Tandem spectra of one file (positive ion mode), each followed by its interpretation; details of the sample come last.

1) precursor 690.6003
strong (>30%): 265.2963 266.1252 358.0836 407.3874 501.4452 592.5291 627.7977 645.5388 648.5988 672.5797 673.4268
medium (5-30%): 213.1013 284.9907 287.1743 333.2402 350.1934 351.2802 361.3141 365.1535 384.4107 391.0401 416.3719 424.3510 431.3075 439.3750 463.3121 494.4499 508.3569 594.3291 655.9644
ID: Ion formula probably C43H80NO5+. Elutes at 3680 s.

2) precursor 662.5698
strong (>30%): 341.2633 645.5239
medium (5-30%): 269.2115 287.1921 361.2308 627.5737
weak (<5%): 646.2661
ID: The ion is C41H76NO5+. This scan alone may not settle the call. Some main peaks are unassigned, so the spectrum may be mixed. Elutes at 3692 s.

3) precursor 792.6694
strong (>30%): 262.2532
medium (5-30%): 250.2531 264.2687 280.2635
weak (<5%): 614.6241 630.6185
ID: A weak lead: HexCer 42:2;O2, C48H91NO8, [M+H-H2O]+. Confidence 0.61. Elutes at 3694 s.
Peak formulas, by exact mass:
  250.2531 C17H32N+
  262.2532 C18H32N+
  264.2687 C18H34N+
  280.2635 C18H34NO+
  614.6241 C42H80NO+

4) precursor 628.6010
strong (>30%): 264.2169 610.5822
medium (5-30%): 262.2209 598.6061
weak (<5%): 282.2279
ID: The ion is C42H78NO2+. This scan alone may not settle the call. Elutes at 3709 s.

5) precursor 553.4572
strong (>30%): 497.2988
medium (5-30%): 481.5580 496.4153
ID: The ion is C35H62NaO3+. This ion alone may not settle the call. Some main peaks are unassigned, so the spectrum may be mixed. Elutes at 3717 s.

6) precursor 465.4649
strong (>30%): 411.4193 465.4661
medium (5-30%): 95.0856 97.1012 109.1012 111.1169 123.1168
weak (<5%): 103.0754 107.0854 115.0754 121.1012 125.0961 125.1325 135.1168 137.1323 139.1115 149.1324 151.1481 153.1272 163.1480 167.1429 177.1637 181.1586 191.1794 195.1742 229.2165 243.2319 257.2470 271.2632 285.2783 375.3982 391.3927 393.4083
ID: Ion formula probably C31H61O2+. This ion alone may not settle the call. Confidence 0.59. Elutes at 3742 s.
Peak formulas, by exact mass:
  95.0856 C7H11+
  97.1012 C7H13+
  103.0754 C5H11O2+
  109.1012 C8H13+
  111.1169 C8H15+
  121.1012 C9H13+
  123.1168 C9H15+
  125.0961 C8H13O+
  125.1325 C9H17+
  135.1168 C10H15+
  137.1323 C10H17+
  139.1115 C9H15O+
  149.1324 C11H17+
  153.1272 C10H17O+
  163.1480 C12H19+
  167.1429 C11H19O+
  177.1637 C13H21+
  181.1586 C12H21O+
  195.1742 C13H23O+
  391.3927 C27H51O+ (C4H10O lost)
  393.4083 C27H53O+ (C4H8O lost)
  411.4193 C27H55O2+ (C4H6 lost)
  465.4661 C31H61O2+ (precursor)

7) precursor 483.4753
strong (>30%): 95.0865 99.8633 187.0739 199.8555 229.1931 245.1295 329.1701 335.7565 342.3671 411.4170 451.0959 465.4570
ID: Ion formula probably C31H63O3+. This scan alone may not settle the call. Elutes at 3742 s.

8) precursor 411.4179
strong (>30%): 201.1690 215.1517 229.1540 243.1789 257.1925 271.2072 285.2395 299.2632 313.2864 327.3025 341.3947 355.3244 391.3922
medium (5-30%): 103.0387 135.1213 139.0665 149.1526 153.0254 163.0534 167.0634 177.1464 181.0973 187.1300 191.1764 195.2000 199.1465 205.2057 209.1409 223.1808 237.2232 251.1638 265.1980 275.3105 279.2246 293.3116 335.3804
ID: Ion formula probably C27H55O2+. This scan alone may not settle the call. Some main peaks are unassigned, so the spectrum may be mixed. Elutes at 3743 s.

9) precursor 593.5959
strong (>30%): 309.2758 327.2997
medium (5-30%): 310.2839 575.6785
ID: Ion formula probably C38H77N2O2+. This scan alone may not settle the call. Elutes at 3749 s.

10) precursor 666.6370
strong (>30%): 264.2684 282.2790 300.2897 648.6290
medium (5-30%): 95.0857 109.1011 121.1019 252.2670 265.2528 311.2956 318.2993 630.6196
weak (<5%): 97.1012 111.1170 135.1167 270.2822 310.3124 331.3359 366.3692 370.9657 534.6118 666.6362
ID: A weak lead: Cer 42:1;O3, C42H83NO4, [M+H]+. Confidence 0.58. Elutes at 3757 s.
Peak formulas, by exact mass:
  95.0857 C7H11+
  97.1012 C7H13+
  109.1011 C8H13+
  121.1019 C9H13+
  135.1167 C10H15+
  264.2684 C18H34N+
  265.2528 C18H33O+
  282.2790 C18H36NO+
  300.2897 C18H38NO2+
  311.2956 C20H39O2+
  318.2993 C18H40NO3+
  630.6196 C42H80NO2+ (2 H2O lost)
  648.6290 C42H82NO3+ (H2O lost)
  666.6362 C42H84NO4+ (precursor)

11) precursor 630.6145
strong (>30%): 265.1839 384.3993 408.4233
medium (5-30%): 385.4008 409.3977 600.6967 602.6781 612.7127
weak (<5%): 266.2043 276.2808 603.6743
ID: Ion formula probably C42H80NO2+. This scan alone may not settle the call. Elutes at 3759 s.

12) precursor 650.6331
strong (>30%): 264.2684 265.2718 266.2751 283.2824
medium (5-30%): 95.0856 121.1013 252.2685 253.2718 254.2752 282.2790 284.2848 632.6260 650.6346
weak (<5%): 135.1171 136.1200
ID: The ion is C42H82NO3+. The selected precursor is its M+2 isotope peak. Elutes at 3766 s.

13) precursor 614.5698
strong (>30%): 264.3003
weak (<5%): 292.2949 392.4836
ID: Ion formula probably C37H76NO5+. This scan alone may not settle the call. Some main peaks are unassigned, so the spectrum may be mixed. Elutes at 3784 s.

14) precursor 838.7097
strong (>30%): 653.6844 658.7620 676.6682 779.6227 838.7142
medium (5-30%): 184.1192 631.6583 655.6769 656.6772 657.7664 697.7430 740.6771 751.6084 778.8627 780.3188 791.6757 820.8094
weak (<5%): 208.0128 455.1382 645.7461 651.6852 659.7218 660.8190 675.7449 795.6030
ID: The ion is C50H96NO8+. This scan alone may not settle the call. Elutes at 3787 s.

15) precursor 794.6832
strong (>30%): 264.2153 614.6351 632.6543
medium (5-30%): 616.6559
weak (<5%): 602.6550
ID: The ion is C48H92NO7+. This scan alone may not settle the call. Elutes at 3788 s.

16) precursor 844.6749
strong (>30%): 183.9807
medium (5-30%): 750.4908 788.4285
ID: Ion formula probably C48H95NO8P+. This scan alone may not settle the call. Elutes at 3790 s.

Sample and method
Species: Mus musculus
Acquired on: LTQ Orbitrap Velos
Study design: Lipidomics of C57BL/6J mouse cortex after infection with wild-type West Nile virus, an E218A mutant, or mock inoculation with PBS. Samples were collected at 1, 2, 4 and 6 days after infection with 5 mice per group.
This injection: time: 2 days; method: LC-MS/MS lipidomics, positive mode, C18 150 mm; material: brain cortex; extract: MPLEx chloroform/methanol, lipid phase; treatment: West Nile virus E218A mutant; strain: C57BL/6J
Title: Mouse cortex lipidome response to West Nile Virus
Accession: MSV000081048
